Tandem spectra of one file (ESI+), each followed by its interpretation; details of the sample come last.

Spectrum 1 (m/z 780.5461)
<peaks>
#1 121.104=4
#2 124.994=4
#3 135.108=4
#4 137.133=4 "C10H17+"
#5 146.978=27
#6 162.910=4
#7 183.998=4 "CH8NNaO6P+"
#8 184.073=100
#9 185.080=7 "C9H13O4+"
#10 263.231=4
#11 264.269=4 "C18H34N+"
#12 417.228=4
#13 448.194=4
#14 526.453=4
#15 556.488=4
#16 575.510=9
#17 576.500=8 "C36H66NO4+"
#18 597.483=17
#19 598.486=5
#20 721.477=13 "C39H71NaO8P+"
#21 722.479=12
#22 780.546=20 "C42H80NNaO8P+ (precursor)"
</peaks>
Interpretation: Best ion formula, uncertain: C42H80NNaO8P+. Likely class: Glycerophospholipids. (p = 0.62). Retention time: 13.4 min.

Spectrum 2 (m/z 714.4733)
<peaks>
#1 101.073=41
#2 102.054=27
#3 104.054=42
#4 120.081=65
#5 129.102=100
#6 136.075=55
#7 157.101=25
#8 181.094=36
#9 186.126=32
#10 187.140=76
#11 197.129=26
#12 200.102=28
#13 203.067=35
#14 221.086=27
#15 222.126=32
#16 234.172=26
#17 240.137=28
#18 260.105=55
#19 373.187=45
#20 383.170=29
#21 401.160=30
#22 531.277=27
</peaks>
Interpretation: Fragments with one fitting formula: 157.101 C12H13+, 120.081 C8H10N+, 102.054 C4H8NO2+. Possible markers: 120.081 (phenylalanine immonium). No formula scored well. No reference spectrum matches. Retention time: 5.5 min.

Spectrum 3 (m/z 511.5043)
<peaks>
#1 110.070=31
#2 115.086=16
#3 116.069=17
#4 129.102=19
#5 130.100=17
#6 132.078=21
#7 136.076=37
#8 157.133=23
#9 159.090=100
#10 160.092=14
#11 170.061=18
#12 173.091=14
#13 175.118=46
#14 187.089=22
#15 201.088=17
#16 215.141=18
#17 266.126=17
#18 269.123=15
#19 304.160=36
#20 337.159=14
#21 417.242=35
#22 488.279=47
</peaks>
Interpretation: Fragments with one fitting formula: 115.086 C5H11N2O+. No formula scored well. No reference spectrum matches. Retention time: 3.8 min.

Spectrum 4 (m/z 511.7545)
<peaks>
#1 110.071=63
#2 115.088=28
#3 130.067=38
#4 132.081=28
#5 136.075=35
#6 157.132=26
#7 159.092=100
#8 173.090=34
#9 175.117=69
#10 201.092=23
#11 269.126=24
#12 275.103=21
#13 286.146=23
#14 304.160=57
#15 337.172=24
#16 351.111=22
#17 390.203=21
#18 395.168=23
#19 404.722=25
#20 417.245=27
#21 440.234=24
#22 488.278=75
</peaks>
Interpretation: Fragments with one fitting formula: 132.081 C9H10N+. No formula scored well. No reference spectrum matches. Retention time: 3.8 min.

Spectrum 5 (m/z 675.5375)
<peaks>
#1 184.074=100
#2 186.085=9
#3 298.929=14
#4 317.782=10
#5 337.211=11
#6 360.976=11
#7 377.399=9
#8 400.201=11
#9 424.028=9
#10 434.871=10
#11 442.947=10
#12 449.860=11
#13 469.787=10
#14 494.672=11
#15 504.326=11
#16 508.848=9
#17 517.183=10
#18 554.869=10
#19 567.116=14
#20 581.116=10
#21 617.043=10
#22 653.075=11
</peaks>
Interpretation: Tentatively the lipid SM 32:1;O2 (C37H75N2O6P, [M+H]+). Retention time: 11.9 min.

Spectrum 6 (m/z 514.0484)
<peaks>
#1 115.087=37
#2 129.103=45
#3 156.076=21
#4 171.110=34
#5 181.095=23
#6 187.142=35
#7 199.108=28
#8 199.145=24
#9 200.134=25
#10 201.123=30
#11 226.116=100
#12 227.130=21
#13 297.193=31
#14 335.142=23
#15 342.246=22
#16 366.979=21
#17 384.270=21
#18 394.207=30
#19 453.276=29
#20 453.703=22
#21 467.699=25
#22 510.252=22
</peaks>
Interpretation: Fragments with one fitting formula: 129.103 C6H13N2O+, 115.087 C5H11N2O+. No formula scored well. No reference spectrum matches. Retention time: 4.3 min.

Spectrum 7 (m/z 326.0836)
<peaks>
#1 103.057=10
#2 185.228=9
#3 209.061=21
#4 228.044=9
#5 230.055=10
#6 234.896=8
#7 241.073=9
#8 243.089=13
#9 244.036=21
#10 245.828=8
#11 246.023=13 "C12H6ClFN3+"
#12 249.079=16
#13 250.089=12
#14 258.047=24 "C15H10ClFN+"
#15 270.023=9 "C14H6ClFN3+"
#16 286.059=8
#17 289.056=12
#18 290.105=15
#19 291.117=100
#20 292.119=17
#21 309.065=11
#22 326.084=89 "C18H14ClFN3+ (precursor)"
</peaks>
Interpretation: [M+H]+ of C18H13ClFN3, probably Midazolam, Cc1ncc2n1-c1ccc(Cl)cc1C(c1ccccc1F)=NC2. (p = 0.86). Retention time: 5.0 min.
Candidates for C18H13ClFN3 [M+H]+, with the chance of each: Midazolam, Cc1ncc2n1-c1ccc(Cl)cc1C(c1ccccc1F)=NC2, p=0.86; not listed, p=0.14

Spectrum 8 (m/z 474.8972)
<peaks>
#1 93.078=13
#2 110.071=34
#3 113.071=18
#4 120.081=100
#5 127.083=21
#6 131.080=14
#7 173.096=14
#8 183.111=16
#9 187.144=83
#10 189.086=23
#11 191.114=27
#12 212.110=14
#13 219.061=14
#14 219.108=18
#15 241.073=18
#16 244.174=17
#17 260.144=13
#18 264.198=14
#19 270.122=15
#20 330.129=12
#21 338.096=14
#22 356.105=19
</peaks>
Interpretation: Fragments with one fitting formula: 131.080 C5H11N2O2+, 120.081 C8H10N+, 113.071 C5H9N2O+. Possible markers: 120.081 (phenylalanine immonium). No formula scored well. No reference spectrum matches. Retention time: 4.0 min.

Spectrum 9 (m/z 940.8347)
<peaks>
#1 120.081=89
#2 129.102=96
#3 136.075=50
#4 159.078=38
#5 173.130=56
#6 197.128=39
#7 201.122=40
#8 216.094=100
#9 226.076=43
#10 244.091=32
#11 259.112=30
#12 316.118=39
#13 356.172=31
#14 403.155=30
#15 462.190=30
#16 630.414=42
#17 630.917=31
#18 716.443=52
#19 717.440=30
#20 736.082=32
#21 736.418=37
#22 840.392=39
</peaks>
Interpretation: Best ion formula, uncertain: C60H110NO6+. Some main peaks are unassigned, so the spectrum may be mixed. Retention time: 6.8 min.

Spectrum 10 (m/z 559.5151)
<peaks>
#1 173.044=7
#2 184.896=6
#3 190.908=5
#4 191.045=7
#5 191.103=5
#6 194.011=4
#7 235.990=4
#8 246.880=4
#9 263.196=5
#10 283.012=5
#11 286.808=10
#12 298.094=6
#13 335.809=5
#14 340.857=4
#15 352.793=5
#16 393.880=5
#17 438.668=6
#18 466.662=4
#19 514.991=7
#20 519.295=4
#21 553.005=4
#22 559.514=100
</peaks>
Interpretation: Best ion formula, uncertain: C34H68N2NaO2+. Another ion of the same compound would help confirm this. Retention time: 13.9 min.

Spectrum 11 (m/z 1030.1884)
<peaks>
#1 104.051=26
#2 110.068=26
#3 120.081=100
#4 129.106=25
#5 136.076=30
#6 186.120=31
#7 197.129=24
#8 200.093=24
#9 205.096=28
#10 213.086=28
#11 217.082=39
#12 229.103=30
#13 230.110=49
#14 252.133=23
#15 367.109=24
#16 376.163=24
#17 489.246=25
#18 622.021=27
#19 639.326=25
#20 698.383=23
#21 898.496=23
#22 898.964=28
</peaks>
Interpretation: Fragments with one fitting formula: 136.076 C8H10NO+, 120.081 C8H10N+. Possible markers: 136.076 (tyrosine immonium), 120.081 (phenylalanine immonium). No formula scored well. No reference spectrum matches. Retention time: 6.7 min.

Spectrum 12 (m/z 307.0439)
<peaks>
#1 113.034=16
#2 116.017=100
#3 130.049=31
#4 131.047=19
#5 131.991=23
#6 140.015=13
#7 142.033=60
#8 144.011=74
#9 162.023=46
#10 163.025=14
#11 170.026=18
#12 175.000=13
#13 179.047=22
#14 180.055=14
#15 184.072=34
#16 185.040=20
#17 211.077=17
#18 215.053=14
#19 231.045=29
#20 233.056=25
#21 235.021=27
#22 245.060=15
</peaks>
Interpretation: Neutral losses: C5H8O4 to 175.000. Fragments with one fitting formula: 113.034 C4H5N2O2+. No formula scored well. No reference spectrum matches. Retention time: 0.3 min.

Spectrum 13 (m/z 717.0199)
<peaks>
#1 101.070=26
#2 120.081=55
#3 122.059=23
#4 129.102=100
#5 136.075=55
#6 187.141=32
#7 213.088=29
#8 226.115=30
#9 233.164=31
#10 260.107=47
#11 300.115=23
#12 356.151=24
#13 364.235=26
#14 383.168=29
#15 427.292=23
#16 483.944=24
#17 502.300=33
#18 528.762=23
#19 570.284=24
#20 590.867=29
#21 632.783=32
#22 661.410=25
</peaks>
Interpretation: Fragments with one fitting formula: 120.081 C8H10N+, 101.070 C4H9N2O+. Possible markers: 120.081 (phenylalanine immonium). No formula scored well. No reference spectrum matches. Retention time: 5.5 min.

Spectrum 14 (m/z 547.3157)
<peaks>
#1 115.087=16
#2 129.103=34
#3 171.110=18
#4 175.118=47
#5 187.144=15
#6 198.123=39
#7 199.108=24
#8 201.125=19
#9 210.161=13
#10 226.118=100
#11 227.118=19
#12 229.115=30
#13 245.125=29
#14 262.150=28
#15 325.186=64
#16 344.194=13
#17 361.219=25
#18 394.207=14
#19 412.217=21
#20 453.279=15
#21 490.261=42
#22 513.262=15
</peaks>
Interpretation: Fragments with one fitting formula: 115.087 C5H11N2O+. No formula scored well. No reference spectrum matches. Retention time: 3.9 min.

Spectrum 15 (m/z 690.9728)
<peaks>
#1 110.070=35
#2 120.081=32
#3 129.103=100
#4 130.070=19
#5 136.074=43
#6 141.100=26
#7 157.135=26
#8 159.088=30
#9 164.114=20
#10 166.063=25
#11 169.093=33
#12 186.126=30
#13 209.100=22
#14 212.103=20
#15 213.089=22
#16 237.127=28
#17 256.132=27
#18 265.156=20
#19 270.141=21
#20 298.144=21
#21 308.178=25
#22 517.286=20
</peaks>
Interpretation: Fragments with one fitting formula: 129.103 C6H13N2O+, 120.081 C8H10N+. Possible markers: 120.081 (phenylalanine immonium). No formula scored well. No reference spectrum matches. Retention time: 7.0 min.

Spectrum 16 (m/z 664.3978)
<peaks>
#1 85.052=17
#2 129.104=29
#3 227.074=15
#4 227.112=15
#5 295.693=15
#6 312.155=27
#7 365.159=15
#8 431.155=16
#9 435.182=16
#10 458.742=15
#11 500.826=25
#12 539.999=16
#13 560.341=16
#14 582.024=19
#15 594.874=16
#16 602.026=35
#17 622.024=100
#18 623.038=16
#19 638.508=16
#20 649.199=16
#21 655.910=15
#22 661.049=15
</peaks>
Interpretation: No formula scored well. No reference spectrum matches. Retention time: 3.7 min.

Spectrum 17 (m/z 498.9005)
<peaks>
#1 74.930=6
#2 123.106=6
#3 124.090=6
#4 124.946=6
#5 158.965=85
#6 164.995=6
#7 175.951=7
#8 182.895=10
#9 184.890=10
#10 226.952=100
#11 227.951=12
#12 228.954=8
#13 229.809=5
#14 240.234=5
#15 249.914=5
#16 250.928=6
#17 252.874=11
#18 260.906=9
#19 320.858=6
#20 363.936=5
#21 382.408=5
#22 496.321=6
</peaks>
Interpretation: Reads as inorganic or metal-containing ion. A better scan would help confirm this. (p = 0.78). Retention time: 16.3 min.

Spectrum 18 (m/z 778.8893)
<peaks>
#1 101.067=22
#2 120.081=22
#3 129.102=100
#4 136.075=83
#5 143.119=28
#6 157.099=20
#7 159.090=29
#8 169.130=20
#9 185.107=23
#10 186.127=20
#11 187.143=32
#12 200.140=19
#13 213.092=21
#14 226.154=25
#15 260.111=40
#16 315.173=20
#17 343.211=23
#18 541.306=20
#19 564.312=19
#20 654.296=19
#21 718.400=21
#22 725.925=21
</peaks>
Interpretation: Fragments with one fitting formula: 143.119 C7H15N2O+, 120.081 C8H10N+. Possible markers: 120.081 (phenylalanine immonium). No formula scored well. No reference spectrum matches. Retention time: 5.6 min.

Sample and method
Species: Homo sapiens
MS platform: maXis
Study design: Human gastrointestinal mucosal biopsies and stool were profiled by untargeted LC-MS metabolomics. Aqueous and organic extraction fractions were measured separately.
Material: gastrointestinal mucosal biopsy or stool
Method: aqueous extract, maXis
Project: Human dataset
Tags: Human, Gastrointestinal tract
